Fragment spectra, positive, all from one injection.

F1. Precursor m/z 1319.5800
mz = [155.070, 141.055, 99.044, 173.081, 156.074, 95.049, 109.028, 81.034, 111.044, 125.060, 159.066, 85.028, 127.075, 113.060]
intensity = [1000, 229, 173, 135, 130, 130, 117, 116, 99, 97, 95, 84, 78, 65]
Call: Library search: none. No formula scored well. Low-mass fragments fit 155.070 C8H11O3+, 113.060 C6H9O2+, 85.028 C4H5O2+, 81.034 C5H5O+. Elutes at 4.9 min.

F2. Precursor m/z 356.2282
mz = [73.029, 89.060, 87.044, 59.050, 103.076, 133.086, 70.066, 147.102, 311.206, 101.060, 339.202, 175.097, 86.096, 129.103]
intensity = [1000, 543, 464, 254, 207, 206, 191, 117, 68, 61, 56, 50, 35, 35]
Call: Ion C15H34NO8+, likely [M+NH4]+ of C15H30O8; structure open. (p = 0.78). Elutes at 3.0 min.
Structure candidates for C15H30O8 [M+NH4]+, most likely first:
COCCOCCOCCOCCOCCOCCC(=O)OC (0.08)
COCCOCCOCCOCCOCCOCCOCC=O (0.03)
not listed (0.89)
Peaks:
59.050: C3H7O+
73.029: C3H5O2+
87.044: C4H7O2+
89.060: C4H9O2+
101.060: C5H9O2+
103.076: C5H11O2+
133.086: C6H13O3+
147.102: C7H15O3+
175.097: C8H15O4+
311.206: C14H31O7+ (loss of CH3NO)
339.202: C15H31O8+ (loss of NH3)

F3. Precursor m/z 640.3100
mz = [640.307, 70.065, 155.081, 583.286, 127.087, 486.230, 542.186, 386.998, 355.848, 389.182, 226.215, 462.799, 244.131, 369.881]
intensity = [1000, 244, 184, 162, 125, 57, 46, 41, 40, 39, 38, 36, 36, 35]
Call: Ion formula probably C29H43N7NaO8+. This ion alone may not settle the call. (p = 0.63). Elutes at 0.7 min.
Peaks:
70.065: C4H8N+
127.087: C6H11N2O+
155.081: C7H11N2O2+
640.307: C29H43N7NaO8+ precursor

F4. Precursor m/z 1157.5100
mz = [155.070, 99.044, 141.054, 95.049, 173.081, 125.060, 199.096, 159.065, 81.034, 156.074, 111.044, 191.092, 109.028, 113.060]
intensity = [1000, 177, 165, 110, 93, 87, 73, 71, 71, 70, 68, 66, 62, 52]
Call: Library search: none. No formula scored well. Low-mass fragments fit 111.044 C6H7O2+, 95.049 C6H7O+, 81.034 C5H5O+. Elutes at 5.6 min.

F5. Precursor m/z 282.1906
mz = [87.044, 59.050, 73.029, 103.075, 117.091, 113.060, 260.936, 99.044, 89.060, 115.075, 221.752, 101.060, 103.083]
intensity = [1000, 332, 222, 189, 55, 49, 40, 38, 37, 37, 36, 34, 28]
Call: Ion C12H28NO6+, likely [M+NH4]+ of C12H24O6; structure open. (p = 0.76). Elutes at 3.1 min.
Peaks:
59.050: C3H7O+
73.029: C3H5O2+
87.044: C4H7O2+
103.075: C5H11O2+
113.060: C6H9O2+
117.091: C6H13O2+

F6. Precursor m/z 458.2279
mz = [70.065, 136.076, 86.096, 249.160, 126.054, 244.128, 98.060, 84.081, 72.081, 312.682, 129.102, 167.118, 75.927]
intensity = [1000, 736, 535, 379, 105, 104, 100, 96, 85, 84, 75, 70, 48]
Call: Tentatively Tyr-Tyr-Leu, CC(C)CC(NC(=O)C(Cc1ccc(O)cc1)NC(=O)C(N)Cc1ccc(O)cc1)C(=O)O or a related isomer (C24H31N3O6, [M+H]+). Class: Polypeptides. (p = 0.52). Elutes at 2.7 min.
Peaks:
70.065: C4H8N+
72.081: C4H10N+
84.081: C5H10N+
86.096: C5H12N+
98.060: C5H8NO+
126.054: C6H8NO2+
129.102: C6H13N2O+
136.076: C8H10NO+
167.118: C9H15N2O+
244.128: C10H18N3O4+
249.160: C14H21N2O2+

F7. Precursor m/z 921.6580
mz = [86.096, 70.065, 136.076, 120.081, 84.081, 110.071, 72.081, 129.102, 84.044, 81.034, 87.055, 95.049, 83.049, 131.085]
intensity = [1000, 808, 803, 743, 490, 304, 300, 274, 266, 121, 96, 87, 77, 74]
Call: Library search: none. No formula scored well. Low-mass fragments fit 131.085 C10H11+, 129.102 C6H13N2O+, 120.081 C8H10N+, 110.071 C5H8N3+, 87.055 C3H7N2O+, 86.096 C5H12N+, 84.081 C5H10N+, 84.044 C4H6NO+, 72.081 C4H10N+, 70.065 C4H8N+. Commonly read as 120.081 (phenylalanine immonium), 110.071 (histidine immonium), 86.096 (leucine or isoleucine immonium), though other structures fit. Elutes at 4.4 min.

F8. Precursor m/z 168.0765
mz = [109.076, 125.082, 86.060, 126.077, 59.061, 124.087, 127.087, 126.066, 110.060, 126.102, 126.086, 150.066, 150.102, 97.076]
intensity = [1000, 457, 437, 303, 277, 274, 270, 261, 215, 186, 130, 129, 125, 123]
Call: Ion C7H10N3O2+, likely [M+H]+ of C7H9N3O2; structure open. (p = 0.82). Elutes at 11.8 min.
Peaks:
59.061: C2H7N2+
86.060: C4H8NO+ (loss of C3H2N2O)
97.076: C5H9N2+ (loss of C2HNO2)
109.076: C6H9N2+ (loss of CHNO2)
110.060: C6H8NO+ (loss of CH2N2O)
124.087: C6H10N3+ (loss of CO2)
126.066: C5H8N3O+ (loss of C2H2O)
150.066: C7H8N3O+ (loss of H2O)

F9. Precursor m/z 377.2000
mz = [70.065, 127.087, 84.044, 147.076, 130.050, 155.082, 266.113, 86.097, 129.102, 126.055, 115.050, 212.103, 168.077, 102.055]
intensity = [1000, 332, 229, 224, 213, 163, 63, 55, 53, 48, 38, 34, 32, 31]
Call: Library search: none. No formula scored well. Low-mass fragments fit 147.076 C5H11N2O3+, 130.050 C5H8NO3+, 129.102 C6H13N2O+, 86.097 C5H12N+, 84.044 C4H6NO+, 70.065 C4H8N+. Commonly read as 84.044 (glutamate or glutamine fragment), 70.065 (proline immonium), though other structures fit. Elutes at 2.0 min.

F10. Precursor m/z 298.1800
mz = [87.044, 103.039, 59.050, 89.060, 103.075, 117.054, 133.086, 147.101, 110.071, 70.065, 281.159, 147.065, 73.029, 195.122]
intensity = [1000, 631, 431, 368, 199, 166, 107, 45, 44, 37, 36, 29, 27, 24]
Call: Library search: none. No formula scored well. Low-mass fragments fit 89.060 C4H9O2+, 87.044 C4H7O2+, 59.050 C3H7O+. Commonly read as 89.060 (polyethylene glycol unit), though other structures fit. Elutes at 2.4 min.

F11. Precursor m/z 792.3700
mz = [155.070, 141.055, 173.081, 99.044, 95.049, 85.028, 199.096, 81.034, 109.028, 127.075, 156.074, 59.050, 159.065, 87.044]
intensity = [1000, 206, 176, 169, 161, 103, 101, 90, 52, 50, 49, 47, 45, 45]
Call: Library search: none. No formula scored well. Low-mass fragments fit 85.028 C4H5O2+, 81.034 C5H5O+. Elutes at 5.0 min.

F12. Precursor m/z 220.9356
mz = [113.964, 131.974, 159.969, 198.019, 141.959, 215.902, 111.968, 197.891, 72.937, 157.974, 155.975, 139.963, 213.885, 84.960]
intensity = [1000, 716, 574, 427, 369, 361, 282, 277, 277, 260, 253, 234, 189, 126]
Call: Reads as inorganic or metal-containing ion. (p = 0.80). Elutes at 12.3 min.

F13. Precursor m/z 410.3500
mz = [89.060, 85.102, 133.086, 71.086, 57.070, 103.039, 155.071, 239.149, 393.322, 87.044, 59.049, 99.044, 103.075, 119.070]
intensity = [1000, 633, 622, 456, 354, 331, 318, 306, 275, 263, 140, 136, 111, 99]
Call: Tentatively 2-[2-[2-[2-(2-undecoxyethoxy)ethoxy]ethoxy]ethoxy]ethanol, CCCCCCCCCCCOCCOCCOCCOCCOCCO or a related isomer (C21H44O6, [M+NH4]+). Class: Organooxygen compounds. (p = 0.54). Elutes at 6.1 min.
Structure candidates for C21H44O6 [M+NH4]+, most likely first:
2-[2-[2-[2-(2-undecoxyethoxy)ethoxy]ethoxy]ethoxy]ethanol, CCCCCCCCCCCOCCOCCOCCOCCOCCO (0.54)
CC(C)CCCCCCCCOCCOCCOCCOCCOCCO (0.06)
CCCCCCCC(C)CCOCCOCCOCCOCCOCCO (0.05)
CCC(C)CCCCCCCOCCOCCOCCOCCOCCO (0.05)
not listed (0.30)
Peaks:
57.070: C4H9+
59.049: C3H7O+
71.086: C5H11+
85.102: C6H13+
87.044: C4H7O2+
99.044: C5H7O2+
103.039: C4H7O3+
103.075: C5H11O2+
119.070: C5H11O3+
155.071: C8H11O3+
239.149: C10H23O6+
393.322: C21H45O6+ (loss of NH3)

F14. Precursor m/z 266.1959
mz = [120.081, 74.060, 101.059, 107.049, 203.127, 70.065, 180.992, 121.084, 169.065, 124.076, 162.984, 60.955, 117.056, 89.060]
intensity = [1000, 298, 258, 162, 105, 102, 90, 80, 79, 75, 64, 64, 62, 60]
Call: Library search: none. Ranked ion formulas (unconfirmed): C12H28NO5+ (63% of fragment height). If C12H28NO5+: main product ions: 203.127 C10H19O4+, 107.049 C7H7O+, 101.059 C5H9O2+, 89.060 C4H9O2+. Elutes at 1.3 min.

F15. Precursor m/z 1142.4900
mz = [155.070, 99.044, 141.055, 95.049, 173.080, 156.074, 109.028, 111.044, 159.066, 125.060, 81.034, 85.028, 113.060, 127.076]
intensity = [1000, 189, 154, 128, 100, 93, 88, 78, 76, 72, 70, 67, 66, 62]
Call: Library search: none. No formula scored well. Low-mass fragments fit 127.076 C7H11O2+, 125.060 C7H9O2+, 85.028 C4H5O2+, 81.034 C5H5O+. Elutes at 5.5 min.

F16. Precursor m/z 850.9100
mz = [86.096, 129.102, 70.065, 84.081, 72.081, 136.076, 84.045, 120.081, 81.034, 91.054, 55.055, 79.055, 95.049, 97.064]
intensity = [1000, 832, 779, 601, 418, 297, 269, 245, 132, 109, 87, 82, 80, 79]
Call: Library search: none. No formula scored well. Low-mass fragments fit 120.081 C8H10N+, 95.049 C6H7O+, 91.054 C7H7+, 86.096 C5H12N+, 84.081 C5H10N+, 84.045 C4H6NO+, 81.034 C5H5O+, 79.055 C6H7+, 72.081 C4H10N+, 70.065 C4H8N+, 55.055 C4H7+. Commonly read as 120.081 (phenylalanine immonium), 86.096 (leucine or isoleucine immonium), 84.081 (lysine or pipecolate immonium), though other structures fit. Elutes at 4.0 min.

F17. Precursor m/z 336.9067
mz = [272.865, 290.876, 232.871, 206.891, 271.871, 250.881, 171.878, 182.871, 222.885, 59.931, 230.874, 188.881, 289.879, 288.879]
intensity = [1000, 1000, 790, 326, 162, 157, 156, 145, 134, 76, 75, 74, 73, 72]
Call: Reads as inorganic or metal-containing ion. (p = 0.80). Elutes at 11.9 min.

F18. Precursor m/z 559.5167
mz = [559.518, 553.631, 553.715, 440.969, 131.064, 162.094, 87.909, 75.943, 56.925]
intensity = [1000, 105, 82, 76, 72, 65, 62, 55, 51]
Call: The ion is C34H68N2NaO2+. This ion alone may not settle the call. Elutes at 11.5 min.

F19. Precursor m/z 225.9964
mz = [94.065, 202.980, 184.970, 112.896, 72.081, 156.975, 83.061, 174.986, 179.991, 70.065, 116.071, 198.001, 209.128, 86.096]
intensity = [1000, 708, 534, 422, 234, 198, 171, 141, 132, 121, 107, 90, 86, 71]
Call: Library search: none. No formula scored well. Precursor loses CH2O2 to 179.991. Elutes at 0.2 min.

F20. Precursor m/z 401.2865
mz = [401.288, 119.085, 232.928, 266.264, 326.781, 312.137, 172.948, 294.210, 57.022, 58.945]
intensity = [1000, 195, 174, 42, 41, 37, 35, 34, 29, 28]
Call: The ion is C20H42NaO6+. This ion alone may not settle the call. Elutes at 5.8 min.

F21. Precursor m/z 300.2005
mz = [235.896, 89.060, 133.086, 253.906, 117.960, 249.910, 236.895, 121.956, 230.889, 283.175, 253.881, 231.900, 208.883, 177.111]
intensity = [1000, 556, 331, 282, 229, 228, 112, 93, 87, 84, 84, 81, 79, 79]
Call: Ion formula probably C12H30NO7+. A better scan would help confirm this. Much of the strong signal is not assigned to this ion. Elutes at 11.8 min.

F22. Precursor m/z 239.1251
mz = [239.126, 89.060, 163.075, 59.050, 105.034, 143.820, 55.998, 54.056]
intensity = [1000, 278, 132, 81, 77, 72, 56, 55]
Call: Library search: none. No formula scored well. Low-mass fragments fit 89.060 C4H9O2+, 59.050 C3H7O+. Commonly read as 89.060 (polyethylene glycol unit), though other structures fit. Elutes at 3.3 min.

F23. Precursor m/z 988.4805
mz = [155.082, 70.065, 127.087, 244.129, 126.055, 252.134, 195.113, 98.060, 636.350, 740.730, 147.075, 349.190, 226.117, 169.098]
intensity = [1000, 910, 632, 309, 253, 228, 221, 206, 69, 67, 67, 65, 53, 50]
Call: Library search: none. No formula scored well. Low-mass fragments fit 98.060 C5H8NO+, 70.065 C4H8N+. Commonly read as 70.065 (proline immonium), though other structures fit. Elutes at 0.7 min.

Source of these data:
Sample origin: Homo sapiens
MS platform: Q Exactive
Extract: 80% methanol
Time: 10:00 h
Material: saliva
Dataset: SEED - Saliva Dataset
